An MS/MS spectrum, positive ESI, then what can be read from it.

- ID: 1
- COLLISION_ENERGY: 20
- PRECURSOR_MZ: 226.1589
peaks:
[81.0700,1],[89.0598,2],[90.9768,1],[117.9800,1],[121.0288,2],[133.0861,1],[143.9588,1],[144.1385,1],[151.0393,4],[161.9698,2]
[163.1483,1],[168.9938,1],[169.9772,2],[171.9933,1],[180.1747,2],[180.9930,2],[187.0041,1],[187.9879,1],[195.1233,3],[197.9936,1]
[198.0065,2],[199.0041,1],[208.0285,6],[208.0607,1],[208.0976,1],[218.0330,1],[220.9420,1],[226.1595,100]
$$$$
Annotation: Fragments with one fitting formula: 81.0700 C6H9+. Formula: undetermined. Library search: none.

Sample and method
Study organism: Homo sapiens
Dataset: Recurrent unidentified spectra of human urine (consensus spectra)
